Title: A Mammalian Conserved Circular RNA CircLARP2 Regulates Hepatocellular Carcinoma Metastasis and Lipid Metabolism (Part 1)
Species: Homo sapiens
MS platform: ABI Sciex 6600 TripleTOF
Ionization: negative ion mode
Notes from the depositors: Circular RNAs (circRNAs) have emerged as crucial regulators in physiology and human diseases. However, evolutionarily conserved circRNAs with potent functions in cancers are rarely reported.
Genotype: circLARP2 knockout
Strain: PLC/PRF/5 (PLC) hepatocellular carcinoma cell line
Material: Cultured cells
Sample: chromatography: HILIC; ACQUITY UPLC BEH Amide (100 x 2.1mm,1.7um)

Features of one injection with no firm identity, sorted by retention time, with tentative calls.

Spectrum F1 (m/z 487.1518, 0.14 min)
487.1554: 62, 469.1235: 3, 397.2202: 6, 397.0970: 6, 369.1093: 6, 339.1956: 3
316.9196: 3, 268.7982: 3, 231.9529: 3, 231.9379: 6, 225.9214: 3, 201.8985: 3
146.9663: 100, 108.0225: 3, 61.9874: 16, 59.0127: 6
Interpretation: Low-mass fragments fit 59.0127 C2H3O2-. Tentative formulas, best first: C17H32N2O10PS- 0.13. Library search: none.

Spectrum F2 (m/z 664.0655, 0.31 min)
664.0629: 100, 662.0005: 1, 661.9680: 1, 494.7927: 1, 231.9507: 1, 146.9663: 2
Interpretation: Reads as inorganic or metal-containing ion.

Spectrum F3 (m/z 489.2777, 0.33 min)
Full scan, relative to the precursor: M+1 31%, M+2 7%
284.1088: 2, 283.1102: 100 C14H20O4P-
Interpretation: C28H42O5P-; most likely C28H43O5P as [M-H]-. No structure assigned.

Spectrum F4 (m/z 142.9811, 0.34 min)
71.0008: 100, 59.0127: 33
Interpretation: Ion formula probably C5H3O3S-. Another ion of the same compound would help confirm this. Some main peaks are unassigned, so the spectrum may be mixed. The spectrum may be mixed.

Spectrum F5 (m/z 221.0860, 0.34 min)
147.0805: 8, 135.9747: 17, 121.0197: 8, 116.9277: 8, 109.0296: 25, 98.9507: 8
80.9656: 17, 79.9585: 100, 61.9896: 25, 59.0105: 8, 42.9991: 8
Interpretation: Tentative formulas, best first: C9H17O4S- 0.31. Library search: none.

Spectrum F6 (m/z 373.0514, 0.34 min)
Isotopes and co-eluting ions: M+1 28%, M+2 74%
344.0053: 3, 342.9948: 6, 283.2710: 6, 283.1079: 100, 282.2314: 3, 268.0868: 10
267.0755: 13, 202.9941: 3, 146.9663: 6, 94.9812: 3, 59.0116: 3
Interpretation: Tentative formulas, best first: C18H15ClN2O3P- 0.50. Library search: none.

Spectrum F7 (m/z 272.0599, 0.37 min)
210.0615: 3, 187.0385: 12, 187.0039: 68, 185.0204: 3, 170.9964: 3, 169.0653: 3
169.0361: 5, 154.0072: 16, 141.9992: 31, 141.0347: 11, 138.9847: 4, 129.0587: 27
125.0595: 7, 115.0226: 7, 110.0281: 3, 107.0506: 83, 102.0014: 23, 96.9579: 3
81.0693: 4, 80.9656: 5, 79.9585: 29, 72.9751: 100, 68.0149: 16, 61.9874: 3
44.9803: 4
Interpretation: Low-mass fragments fit 68.0149 C3H2NO-. Tentative formulas, best first: C11H14NO5S- 0.49. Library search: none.

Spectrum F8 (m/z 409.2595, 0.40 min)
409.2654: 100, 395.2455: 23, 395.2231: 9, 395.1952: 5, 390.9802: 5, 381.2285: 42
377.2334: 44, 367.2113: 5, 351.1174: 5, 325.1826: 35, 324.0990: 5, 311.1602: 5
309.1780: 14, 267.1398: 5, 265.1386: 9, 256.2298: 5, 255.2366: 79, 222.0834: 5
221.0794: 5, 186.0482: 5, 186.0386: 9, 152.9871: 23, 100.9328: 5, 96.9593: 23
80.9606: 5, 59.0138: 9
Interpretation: Mass differences fit C2H4 to 381.2285, CH4O to 377.2334. Low-mass fragments fit 59.0138 C2H3O2-. No formula scored well. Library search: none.
